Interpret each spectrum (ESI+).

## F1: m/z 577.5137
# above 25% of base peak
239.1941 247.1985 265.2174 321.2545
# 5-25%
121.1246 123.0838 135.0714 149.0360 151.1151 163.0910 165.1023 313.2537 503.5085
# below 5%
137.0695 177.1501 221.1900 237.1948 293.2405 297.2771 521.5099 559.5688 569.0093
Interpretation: Ion formula probably C37H69O4+. This scan alone may not settle the call. RT = 4273 s

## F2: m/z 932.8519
# above 25% of base peak
577.5382 605.5654 631.6181 633.6028 659.6263 [C44H83O3+] 915.8699
# 5-25%
549.5074 661.6409 687.6656
# below 5%
578.1433 603.5779 606.1968 630.6596 632.7870 634.2495 660.5639 897.9266 916.5235
Interpretation: Ion formula probably C59H114NO6+. RT = 4275 s

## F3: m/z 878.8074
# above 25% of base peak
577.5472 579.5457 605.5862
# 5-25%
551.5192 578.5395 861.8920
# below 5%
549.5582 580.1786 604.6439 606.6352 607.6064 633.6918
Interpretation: Ion formula probably C55H108NO6+. This scan alone may not settle the call. RT = 4276 s

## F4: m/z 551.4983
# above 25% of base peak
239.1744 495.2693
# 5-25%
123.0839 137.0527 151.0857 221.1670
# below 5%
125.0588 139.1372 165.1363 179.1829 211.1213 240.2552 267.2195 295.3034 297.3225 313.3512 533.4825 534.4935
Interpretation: Ion formula probably C35H67O4+. This scan alone may not settle the call. RT = 4277 s

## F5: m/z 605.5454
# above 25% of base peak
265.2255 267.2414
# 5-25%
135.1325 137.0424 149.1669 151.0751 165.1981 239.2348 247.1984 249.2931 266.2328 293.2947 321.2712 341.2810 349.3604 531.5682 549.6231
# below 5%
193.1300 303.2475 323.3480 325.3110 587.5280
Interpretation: Ion formula probably C39H73O4+. This scan alone may not settle the call. RT = 4287 s

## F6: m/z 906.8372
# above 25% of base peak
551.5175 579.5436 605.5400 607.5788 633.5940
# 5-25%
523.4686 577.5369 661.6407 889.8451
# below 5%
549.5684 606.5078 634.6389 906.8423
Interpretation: Ion formula probably C57H112NO6+. This scan alone may not settle the call. RT = 4295 s

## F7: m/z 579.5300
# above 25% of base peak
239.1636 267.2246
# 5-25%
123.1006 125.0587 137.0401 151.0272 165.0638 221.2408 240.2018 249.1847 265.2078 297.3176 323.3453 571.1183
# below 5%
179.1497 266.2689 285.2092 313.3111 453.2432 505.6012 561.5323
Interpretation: The ion is C37H71O4+. This scan alone may not settle the call. RT = 4296 s

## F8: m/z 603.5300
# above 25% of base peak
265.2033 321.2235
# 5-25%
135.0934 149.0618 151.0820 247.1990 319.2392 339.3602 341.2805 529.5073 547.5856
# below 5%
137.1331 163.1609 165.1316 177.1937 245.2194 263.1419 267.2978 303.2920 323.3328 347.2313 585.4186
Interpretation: Ion formula probably C39H71O4+. RT = 4301 s

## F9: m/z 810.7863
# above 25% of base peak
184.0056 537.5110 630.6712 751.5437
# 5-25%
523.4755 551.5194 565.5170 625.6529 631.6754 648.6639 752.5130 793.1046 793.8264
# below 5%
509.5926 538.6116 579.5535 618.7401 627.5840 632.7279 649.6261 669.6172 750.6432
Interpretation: Ion formula probably C51H104NO5+. RT = 4305 s

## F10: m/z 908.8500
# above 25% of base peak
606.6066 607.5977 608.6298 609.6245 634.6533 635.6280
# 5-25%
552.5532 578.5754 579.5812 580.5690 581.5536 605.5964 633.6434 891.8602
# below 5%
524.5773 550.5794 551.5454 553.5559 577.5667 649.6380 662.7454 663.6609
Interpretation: Ion formula probably C57H112NO6+. The selected precursor is its M+2 isotope peak. RT = 4306 s

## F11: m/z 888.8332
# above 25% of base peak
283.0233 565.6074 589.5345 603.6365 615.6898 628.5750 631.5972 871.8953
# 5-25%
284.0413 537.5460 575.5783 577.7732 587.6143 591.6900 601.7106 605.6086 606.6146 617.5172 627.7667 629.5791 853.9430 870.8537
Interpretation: Ion formula probably C57H110NO5+. RT = 4308 s

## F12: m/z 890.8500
# above 25% of base peak
563.5297 591.5890 605.6565 [C42H85O+] 617.6207 [C42H81O2+] 873.9083
# 5-25%
577.5323 589.6078 603.5510 606.6226 607.6133 608.6218 619.6263 634.6207 645.7537 872.7533
# below 5%
565.5469 579.7167 590.5688 631.5881 633.7662 754.6012 759.7284
Interpretation: Ion formula probably C57H112NO5+. This scan alone may not settle the call. RT = 4316 s

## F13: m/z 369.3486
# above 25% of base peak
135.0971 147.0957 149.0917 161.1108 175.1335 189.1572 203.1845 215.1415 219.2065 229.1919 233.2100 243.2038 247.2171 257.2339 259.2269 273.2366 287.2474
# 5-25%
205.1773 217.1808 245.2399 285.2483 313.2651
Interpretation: The ion is C27H45+. This scan alone may not settle the call. Much of the strong signal is not assigned to this ion. RT = 4321 s

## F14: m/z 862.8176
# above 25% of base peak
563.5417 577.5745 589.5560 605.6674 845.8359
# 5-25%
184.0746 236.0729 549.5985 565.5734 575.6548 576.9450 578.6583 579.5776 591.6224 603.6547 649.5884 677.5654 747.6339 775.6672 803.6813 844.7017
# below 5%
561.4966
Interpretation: Ion formula probably C55H108NO5+. RT = 4326 s

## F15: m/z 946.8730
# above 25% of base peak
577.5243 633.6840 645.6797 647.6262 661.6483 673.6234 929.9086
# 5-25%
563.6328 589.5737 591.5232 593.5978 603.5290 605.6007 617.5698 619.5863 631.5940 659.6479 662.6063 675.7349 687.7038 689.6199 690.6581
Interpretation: The ion is C60H116NO6+. RT = 4328 s

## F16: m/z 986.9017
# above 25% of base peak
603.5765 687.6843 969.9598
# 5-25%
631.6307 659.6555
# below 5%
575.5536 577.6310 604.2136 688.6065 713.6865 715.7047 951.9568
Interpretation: Ion formula probably C63H120NO6+. This scan alone may not settle the call. RT = 4331 s

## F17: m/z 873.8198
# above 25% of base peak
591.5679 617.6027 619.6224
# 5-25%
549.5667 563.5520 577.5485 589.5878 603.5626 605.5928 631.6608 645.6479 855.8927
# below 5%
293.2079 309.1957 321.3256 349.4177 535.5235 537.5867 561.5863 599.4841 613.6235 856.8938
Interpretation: Ion formula probably C57H109O5+. RT = 4337 s

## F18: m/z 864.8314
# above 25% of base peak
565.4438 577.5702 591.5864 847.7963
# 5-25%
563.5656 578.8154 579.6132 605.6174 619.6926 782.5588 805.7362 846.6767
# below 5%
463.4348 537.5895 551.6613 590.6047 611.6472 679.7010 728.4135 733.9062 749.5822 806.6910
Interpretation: Ion formula probably C55H110NO5+. RT = 4339 s

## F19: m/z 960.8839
# above 25% of base peak
577.5378 661.6443 [C44H85O3+] 687.6718 943.9147
# 5-25%
549.5164 605.5942 633.6332 659.6315 [C44H83O3+]
# below 5%
578.4588 603.6211 631.7366 662.4397 689.7544 715.7078 925.8892 944.6677 960.8946 [C61H118NO6+ precursor]
Interpretation: The ion is C61H118NO6+. Likely class: Glycerolipids. This scan alone may not settle the call. RT = 4340 s

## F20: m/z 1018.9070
# above 25% of base peak
673.6707 1001.8910
# 5-25%
649.6870 719.6268 [C49H83O3+]
# below 5%
293.3555 311.2815 339.3705 603.7424 625.6183 626.7175 651.7247 674.3527 720.9218 735.6342 736.6963 737.4490 738.8218 780.8463 877.9380 933.7674 983.9385 1002.8730
Interpretation: Ion formula probably C67H120NO5+. Another ion of the same compound would help confirm this. RT = 4341 s

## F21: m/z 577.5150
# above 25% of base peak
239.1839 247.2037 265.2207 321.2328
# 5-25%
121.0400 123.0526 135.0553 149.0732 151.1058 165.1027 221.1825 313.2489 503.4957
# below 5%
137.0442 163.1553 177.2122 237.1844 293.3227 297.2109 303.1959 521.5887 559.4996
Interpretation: Ion formula probably C37H69O4+. This scan alone may not settle the call. RT = 4344 s

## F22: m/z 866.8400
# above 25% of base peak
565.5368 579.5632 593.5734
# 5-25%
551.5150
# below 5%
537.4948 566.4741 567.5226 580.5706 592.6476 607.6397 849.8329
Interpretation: Ion formula probably C55H110NO5+. The selected precursor is its M+2 isotope peak. RT = 4346 s

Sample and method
Organism: Homo sapiens
MS platform: LTQ Orbitrap Velos
Preparation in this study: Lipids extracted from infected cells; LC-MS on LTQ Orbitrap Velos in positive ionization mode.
Time: 60 h post-infection
Treatment: icSARS-CoV delta ORF6 mutant infection
Dose: MOI 5
Material: cells
Method: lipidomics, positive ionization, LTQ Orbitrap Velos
Strain: 2B4
Dataset: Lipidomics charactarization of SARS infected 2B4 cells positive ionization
Tags: proteomics
